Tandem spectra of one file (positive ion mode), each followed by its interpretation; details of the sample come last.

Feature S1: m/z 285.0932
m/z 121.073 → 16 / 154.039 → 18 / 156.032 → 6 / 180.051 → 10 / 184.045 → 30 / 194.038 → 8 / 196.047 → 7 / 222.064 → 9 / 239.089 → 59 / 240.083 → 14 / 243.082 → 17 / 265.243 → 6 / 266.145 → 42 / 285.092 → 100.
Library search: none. No formula scored well. Mass differences fit C2H2O to 243.082, CH2O2 to 239.089. Eluted at 36 s.

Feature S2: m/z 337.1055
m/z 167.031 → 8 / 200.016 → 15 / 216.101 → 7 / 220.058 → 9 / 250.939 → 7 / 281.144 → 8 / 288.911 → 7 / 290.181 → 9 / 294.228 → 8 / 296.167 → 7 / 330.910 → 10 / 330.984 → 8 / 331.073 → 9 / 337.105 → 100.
Tentative composition C18H18NaO5+. This ion alone may not settle the call. Eluted at 36 s.

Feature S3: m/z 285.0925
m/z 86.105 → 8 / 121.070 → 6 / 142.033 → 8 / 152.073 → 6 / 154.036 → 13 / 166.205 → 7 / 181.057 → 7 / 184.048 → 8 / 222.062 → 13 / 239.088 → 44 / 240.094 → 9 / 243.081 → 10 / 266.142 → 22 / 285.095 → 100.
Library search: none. No formula scored well. Mass differences fit C2H2O to 243.081, CH2O2 to 239.088. Eluted at 37 s.

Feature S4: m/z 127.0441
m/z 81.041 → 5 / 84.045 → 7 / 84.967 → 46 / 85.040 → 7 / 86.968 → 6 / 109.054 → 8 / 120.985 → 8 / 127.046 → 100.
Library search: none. No formula scored well. Eluted at 38 s.

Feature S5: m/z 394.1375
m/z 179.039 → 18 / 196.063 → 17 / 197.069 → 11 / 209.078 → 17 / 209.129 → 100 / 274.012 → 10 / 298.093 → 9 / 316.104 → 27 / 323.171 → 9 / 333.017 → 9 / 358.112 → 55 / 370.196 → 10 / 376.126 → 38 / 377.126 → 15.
Tentative composition C15H24NO11+. A better scan would help confirm this. Some main peaks are unassigned, so the spectrum may be mixed. Eluted at 49 s.

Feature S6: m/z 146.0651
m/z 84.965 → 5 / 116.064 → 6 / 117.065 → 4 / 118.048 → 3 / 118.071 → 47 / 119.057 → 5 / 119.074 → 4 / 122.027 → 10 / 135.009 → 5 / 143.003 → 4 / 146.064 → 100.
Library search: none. No formula scored well. Mass differences fit CO to 118.071. Eluted at 55 s.

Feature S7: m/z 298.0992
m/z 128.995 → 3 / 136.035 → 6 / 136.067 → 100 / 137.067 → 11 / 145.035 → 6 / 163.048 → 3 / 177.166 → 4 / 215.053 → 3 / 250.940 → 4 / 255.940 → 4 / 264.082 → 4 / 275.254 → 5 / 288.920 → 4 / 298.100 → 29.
Tentatively 5'-methylthioadenosine, CSCC1OC(n2cnc3c(N)ncnc32)C(O)C1O (C11H15N5O3S, [M+H]+). A better scan would help confirm this. Confidence 0.64. Eluted at 63 s.
Chance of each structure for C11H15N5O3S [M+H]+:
- 5'-methylthioadenosine, CSCC1OC(n2cnc3c(N)ncnc32)C(O)C1O (64%)
- none of these (36%)

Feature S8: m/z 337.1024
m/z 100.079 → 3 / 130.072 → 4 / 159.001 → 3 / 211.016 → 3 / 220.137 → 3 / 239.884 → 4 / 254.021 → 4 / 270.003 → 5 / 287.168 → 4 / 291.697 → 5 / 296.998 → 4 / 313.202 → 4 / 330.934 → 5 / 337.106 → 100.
Tentative composition C18H18NaO5+. This ion alone may not settle the call. Eluted at 79 s.

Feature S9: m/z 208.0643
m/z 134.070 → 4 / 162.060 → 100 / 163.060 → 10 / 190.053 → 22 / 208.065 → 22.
Composition C7H14NO4S+; not identified further. A better scan would help confirm this. Eluted at 91 s.

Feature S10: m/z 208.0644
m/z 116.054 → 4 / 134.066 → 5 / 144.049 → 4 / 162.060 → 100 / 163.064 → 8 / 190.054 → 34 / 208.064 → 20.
Composition C7H14NO4S+; not identified further. A better scan would help confirm this. Eluted at 92 s.

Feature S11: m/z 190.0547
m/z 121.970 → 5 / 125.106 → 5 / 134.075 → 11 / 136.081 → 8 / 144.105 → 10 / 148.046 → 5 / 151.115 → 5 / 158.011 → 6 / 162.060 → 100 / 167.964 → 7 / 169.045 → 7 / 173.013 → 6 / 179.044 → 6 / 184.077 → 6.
Composition C7H12NO3S+; not identified further. A better scan would help confirm this. Eluted at 94 s.

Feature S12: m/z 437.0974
m/z 162.060 → 10 / 190.056 → 10 / 200.097 → 7 / 208.055 → 6 / 230.046 → 100 [C12H8NO4+] / 231.054 → 13 / 264.020 → 6 / 267.009 → 6 / 282.031 → 23 / 292.119 → 6 / 300.043 → 10 / 317.031 → 8 / 337.089 → 7 / 368.090 → 6.
Tentative composition C20H18N2NaO8+. A better scan would help confirm this. Confidence 0.80. Eluted at 94 s.

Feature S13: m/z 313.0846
m/z 140.021 → 37 / 148.023 → 15 [C4H6NO5+ (loss of C9H11NS)] / 149.011 → 11 / 149.065 → 33 / 151.163 → 14 / 166.038 → 84 / 167.018 → 10 / 208.047 → 100 / 225.079 → 16 / 229.071 → 10 / 250.951 → 11 / 271.079 → 25 / 295.074 → 13 [C13H15N2O4S+ (loss of H2O)] / 313.083 → 12 [C13H17N2O5S+ (precursor)].
Tentatively Acetaminophen mercapturate, CC(=O)Nc1ccc(O)c(SCC(NC(C)=O)C(=O)O)c1 (C13H16N2O5S, [M+H]+). Likely class: Carboxylic acids and derivatives. A better scan would help confirm this. Confidence 0.64. Eluted at 101 s.
Chance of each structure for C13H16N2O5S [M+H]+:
- Acetaminophen mercapturate, CC(=O)Nc1ccc(O)c(SCC(NC(C)=O)C(=O)O)c1 (64%)
- none of these (36%)

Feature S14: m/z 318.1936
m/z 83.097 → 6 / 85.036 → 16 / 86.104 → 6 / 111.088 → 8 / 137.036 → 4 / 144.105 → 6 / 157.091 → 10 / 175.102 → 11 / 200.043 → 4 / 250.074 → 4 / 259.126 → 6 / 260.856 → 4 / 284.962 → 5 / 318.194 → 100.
Tentative composition C15H28NO6+. A better scan would help confirm this. Eluted at 127 s.

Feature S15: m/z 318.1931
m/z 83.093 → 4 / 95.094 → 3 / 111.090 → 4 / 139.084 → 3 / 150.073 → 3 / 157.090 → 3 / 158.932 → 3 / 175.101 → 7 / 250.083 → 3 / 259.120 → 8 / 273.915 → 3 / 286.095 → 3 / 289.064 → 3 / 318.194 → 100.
Composition C15H28NO6+; not identified further. A better scan would help confirm this. Eluted at 128 s.

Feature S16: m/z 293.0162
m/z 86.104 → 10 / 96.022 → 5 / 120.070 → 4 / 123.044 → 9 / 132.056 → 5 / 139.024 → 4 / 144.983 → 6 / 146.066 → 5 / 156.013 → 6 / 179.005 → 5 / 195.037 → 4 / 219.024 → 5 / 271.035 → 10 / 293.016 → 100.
Tentative composition C9H10N4NaO2S2+. A better scan would help confirm this. Eluted at 133 s.

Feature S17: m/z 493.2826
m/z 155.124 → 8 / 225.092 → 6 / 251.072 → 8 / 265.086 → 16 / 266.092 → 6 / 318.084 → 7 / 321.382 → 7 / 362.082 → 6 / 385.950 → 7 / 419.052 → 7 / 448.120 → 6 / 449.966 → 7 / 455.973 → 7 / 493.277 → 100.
Composition C28H37N4O4+; not identified further. A better scan would help confirm this. Eluted at 146 s.

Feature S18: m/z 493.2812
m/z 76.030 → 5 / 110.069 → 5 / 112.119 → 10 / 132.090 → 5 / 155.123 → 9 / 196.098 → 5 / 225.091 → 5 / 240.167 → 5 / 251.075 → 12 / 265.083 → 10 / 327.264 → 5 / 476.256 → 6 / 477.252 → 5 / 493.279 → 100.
Composition C28H37N4O4+; not identified further. A better scan would help confirm this. Eluted at 147 s.

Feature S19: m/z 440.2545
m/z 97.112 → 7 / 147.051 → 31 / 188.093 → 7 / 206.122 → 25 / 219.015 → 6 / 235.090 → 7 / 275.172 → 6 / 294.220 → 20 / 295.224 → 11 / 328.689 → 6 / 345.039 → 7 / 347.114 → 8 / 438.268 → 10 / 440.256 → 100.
Composition C25H34N3O4+; not identified further. A better scan would help confirm this. Eluted at 150 s.

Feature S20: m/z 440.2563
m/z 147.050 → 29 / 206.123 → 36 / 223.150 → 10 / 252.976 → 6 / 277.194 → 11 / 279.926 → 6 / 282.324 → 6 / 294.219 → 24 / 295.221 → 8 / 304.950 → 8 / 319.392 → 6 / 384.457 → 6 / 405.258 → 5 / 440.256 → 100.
Composition C25H34N3O4+; not identified further. A better scan would help confirm this. Eluted at 151 s.

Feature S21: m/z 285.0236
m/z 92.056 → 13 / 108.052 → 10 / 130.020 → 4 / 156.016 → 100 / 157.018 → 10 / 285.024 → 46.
Composition C10H10ClN4O2S+; not identified further. A better scan would help confirm this. Some main peaks are unassigned, so the spectrum may be mixed. Eluted at 152 s.

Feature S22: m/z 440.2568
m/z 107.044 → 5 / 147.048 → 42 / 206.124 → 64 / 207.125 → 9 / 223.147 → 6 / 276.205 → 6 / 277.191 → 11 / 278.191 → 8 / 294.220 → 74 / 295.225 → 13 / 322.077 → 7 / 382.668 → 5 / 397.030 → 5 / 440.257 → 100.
Likely formula C25H33N3O4 ([M+H]+, ion C25H34N3O4+). Eluted at 152 s.

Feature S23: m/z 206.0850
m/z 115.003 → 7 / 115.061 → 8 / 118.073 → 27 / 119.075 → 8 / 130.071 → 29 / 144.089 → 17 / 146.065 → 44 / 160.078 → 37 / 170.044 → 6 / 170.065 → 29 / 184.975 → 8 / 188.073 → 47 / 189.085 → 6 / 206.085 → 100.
Tentative composition C8H16NO3S+. A better scan would help confirm this. Eluted at 153 s.

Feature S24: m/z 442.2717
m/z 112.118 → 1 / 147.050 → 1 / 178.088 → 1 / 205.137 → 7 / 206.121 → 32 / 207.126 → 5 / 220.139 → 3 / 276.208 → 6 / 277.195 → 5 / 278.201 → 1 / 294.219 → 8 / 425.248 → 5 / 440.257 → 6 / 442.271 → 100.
Likely formula C25H35N3O4 ([M+H]+, ion C25H36N3O4+). Eluted at 154 s.

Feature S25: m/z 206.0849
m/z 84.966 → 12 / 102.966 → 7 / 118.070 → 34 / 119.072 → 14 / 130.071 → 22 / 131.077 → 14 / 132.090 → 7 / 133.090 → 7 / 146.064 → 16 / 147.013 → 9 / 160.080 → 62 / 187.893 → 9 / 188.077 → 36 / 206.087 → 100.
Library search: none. No formula scored well. Mass differences fit CH2O2 to 160.080, C2H4O2 to 146.064. Eluted at 154 s.

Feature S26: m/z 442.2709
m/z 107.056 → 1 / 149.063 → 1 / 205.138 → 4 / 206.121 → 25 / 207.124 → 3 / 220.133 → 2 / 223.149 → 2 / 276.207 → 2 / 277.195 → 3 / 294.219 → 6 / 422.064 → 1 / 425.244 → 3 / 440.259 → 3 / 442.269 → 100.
Tentative composition C25H36N3O4+. A better scan would help confirm this. Eluted at 155 s.

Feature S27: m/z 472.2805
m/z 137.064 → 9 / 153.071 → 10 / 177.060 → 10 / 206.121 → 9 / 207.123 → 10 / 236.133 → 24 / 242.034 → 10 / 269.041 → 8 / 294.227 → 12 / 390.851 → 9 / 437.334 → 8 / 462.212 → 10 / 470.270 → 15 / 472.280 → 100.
Tentative composition C26H38N3O5+. A better scan would help confirm this. Eluted at 159 s.

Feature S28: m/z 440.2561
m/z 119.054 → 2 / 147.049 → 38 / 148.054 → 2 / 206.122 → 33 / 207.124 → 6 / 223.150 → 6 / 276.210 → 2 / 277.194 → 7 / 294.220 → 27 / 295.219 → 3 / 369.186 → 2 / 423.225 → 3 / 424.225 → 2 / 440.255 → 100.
Composition C25H34N3O4+; not identified further. A better scan would help confirm this. Eluted at 160 s.

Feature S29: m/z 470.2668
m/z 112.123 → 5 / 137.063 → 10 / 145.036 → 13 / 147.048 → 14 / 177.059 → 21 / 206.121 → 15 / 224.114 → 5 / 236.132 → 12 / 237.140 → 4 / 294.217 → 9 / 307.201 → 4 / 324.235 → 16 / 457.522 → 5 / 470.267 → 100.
Tentative composition C26H36N3O5+. A better scan would help confirm this. Eluted at 163 s.

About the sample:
Organism: Homo sapiens
Instrument: impact
Clinical group: healthy
Extract: ethanol-water (9:1)
Time: day 12
Method: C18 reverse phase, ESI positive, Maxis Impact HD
Material: feces
Data set: Malawi Legume Study
Keywords: Stool, metabolomics
MassIVE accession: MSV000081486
